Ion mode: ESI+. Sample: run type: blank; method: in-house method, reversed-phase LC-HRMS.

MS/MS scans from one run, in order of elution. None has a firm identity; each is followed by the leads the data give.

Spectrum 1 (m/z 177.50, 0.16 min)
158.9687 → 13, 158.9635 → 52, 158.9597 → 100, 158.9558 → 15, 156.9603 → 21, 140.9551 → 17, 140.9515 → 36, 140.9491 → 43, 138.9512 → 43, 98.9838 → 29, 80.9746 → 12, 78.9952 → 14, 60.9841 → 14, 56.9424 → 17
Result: Reads as inorganic or metal-containing ion.

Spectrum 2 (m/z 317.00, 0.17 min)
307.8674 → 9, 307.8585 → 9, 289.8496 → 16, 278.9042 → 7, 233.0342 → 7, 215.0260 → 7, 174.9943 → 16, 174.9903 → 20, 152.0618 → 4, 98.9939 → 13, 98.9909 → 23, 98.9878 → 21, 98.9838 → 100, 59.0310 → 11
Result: Reads as inorganic or metal-containing ion. A better scan would help confirm this.

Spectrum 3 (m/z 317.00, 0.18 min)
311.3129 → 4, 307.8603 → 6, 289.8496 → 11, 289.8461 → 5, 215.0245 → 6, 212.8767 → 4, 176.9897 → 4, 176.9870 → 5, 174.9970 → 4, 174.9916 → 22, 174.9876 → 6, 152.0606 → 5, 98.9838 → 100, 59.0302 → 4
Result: Reads as inorganic or metal-containing ion. A better scan would help confirm this.

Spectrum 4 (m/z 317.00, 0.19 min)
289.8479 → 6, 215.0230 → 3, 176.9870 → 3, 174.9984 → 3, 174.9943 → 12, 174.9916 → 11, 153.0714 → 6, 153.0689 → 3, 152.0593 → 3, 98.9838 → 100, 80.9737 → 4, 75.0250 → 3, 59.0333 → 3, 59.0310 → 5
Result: Reads as inorganic or metal-containing ion. A better scan would help confirm this.

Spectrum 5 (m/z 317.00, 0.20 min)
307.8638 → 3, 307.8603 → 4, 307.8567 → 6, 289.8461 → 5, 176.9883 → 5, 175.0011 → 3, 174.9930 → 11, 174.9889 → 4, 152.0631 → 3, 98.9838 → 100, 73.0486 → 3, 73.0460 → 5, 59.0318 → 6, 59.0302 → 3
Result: Reads as inorganic or metal-containing ion. A better scan would help confirm this.

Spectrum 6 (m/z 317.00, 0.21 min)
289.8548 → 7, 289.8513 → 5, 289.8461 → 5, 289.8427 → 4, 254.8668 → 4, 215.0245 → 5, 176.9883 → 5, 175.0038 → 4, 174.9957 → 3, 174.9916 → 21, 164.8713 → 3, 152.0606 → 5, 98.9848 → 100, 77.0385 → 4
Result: Reads as inorganic or metal-containing ion. A better scan would help confirm this.

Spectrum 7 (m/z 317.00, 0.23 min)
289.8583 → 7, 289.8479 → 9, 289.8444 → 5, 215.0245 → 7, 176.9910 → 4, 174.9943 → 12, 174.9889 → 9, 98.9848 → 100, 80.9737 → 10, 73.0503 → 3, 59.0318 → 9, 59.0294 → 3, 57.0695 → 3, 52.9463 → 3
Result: Reads as inorganic or metal-containing ion. A better scan would help confirm this.

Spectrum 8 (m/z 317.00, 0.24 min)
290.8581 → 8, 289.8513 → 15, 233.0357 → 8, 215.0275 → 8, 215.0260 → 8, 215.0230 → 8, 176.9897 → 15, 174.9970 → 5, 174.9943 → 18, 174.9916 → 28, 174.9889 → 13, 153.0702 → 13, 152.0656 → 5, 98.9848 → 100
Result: Reads as inorganic or metal-containing ion. A better scan would help confirm this.

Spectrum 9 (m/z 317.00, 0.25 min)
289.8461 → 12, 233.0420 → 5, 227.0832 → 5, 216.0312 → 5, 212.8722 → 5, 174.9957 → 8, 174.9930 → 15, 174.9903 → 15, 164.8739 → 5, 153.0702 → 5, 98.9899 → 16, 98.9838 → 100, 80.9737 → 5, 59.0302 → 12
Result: Reads as inorganic or metal-containing ion. A better scan would help confirm this.

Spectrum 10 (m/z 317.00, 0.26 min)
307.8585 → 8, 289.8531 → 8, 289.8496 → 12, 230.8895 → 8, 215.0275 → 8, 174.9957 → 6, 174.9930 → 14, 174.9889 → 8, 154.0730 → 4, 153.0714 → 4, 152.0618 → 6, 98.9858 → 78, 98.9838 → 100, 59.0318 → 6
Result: Reads as inorganic or metal-containing ion.

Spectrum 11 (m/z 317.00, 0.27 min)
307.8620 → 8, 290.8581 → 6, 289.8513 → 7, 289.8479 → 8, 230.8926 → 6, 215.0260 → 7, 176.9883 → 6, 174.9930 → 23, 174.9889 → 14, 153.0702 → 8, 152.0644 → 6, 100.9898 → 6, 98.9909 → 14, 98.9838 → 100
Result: Reads as inorganic or metal-containing ion. A better scan would help confirm this.

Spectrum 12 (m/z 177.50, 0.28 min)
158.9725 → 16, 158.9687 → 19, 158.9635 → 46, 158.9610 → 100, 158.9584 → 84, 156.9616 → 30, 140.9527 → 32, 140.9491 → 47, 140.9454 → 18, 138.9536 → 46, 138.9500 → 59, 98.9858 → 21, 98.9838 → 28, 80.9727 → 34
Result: Reads as inorganic or metal-containing ion.

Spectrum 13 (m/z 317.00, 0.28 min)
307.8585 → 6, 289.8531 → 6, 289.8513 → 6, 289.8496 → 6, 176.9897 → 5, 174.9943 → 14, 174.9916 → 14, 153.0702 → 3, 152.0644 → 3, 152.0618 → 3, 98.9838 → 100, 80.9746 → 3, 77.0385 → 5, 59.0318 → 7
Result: Reads as inorganic or metal-containing ion. A better scan would help confirm this.

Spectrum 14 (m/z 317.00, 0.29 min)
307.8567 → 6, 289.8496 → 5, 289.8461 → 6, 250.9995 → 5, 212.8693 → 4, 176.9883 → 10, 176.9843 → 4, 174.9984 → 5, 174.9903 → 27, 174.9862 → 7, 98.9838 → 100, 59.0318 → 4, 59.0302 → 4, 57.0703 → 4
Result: Reads as inorganic or metal-containing ion. A better scan would help confirm this.

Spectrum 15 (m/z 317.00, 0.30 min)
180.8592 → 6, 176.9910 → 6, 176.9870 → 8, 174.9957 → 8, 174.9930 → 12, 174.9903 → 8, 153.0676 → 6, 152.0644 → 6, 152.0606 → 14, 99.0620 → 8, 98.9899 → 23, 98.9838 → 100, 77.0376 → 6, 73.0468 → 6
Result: Reads as inorganic or metal-containing ion.

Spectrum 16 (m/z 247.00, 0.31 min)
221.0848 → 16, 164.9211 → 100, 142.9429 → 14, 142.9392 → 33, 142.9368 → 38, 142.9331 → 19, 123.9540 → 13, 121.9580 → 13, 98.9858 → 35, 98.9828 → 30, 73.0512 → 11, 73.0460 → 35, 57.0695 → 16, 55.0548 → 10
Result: Reads as inorganic or metal-containing ion. A better scan would help confirm this.

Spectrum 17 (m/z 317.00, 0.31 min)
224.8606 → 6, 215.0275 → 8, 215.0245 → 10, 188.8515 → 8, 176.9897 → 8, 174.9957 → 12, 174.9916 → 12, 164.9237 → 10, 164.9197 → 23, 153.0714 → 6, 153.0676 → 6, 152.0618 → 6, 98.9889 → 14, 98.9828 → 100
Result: Reads as inorganic or metal-containing ion. A better scan would help confirm this.

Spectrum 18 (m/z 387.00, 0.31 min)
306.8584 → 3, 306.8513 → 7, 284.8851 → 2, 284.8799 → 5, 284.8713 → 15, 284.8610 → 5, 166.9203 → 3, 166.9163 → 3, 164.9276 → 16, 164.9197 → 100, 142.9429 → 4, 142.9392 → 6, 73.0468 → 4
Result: Reads as inorganic or metal-containing ion.

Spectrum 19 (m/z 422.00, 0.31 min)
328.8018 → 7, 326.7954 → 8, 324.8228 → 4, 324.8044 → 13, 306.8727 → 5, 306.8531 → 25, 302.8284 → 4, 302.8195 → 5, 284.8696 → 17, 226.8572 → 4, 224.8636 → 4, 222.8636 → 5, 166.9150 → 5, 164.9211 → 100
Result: Reads as inorganic or metal-containing ion.

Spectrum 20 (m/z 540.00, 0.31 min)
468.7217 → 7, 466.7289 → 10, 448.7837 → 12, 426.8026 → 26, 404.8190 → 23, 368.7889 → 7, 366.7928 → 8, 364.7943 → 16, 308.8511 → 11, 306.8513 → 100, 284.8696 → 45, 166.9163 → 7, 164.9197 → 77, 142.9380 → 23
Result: Reads as inorganic or metal-containing ion.

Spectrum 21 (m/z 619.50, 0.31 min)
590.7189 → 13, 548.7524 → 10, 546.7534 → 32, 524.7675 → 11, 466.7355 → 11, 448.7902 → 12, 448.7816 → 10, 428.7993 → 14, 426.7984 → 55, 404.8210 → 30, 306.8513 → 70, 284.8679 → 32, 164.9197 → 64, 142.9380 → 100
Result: Reads as inorganic or metal-containing ion.

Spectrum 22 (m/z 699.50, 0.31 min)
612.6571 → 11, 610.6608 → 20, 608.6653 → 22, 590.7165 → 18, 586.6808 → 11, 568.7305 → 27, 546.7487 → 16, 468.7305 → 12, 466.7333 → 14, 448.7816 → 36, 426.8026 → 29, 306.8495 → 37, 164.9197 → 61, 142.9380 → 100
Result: Reads as inorganic or metal-containing ion.

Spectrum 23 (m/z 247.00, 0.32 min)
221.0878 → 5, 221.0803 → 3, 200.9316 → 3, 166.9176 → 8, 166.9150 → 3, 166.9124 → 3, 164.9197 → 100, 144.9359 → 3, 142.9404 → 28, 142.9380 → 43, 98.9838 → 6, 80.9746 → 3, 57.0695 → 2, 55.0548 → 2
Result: Reads as inorganic or metal-containing ion.

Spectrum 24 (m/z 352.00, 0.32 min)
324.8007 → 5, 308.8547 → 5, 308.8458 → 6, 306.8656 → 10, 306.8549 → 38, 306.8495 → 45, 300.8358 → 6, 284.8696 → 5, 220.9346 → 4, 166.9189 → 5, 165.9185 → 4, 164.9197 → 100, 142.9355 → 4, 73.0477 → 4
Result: Reads as inorganic or metal-containing ion.

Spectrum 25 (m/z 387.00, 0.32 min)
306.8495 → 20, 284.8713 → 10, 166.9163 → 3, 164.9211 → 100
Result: Reads as inorganic or metal-containing ion.

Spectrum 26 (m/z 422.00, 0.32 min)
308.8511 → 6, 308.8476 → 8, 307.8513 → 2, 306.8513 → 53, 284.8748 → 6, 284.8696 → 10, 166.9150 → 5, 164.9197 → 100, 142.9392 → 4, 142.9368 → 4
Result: Reads as inorganic or metal-containing ion.

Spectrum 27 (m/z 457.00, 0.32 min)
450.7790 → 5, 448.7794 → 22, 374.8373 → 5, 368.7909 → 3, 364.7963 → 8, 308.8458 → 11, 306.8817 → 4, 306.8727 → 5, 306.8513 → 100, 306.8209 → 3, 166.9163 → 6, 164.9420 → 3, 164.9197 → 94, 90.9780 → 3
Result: Reads as inorganic or metal-containing ion.

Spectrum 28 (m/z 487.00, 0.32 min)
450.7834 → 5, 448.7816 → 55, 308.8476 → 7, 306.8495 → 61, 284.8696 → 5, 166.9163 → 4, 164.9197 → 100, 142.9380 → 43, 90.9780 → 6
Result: Reads as inorganic or metal-containing ion.

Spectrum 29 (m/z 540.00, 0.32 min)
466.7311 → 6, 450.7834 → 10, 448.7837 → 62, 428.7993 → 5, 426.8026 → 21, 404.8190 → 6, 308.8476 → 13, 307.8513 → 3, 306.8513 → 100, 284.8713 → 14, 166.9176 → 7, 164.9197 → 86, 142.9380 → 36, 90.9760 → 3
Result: Reads as inorganic or metal-containing ion.
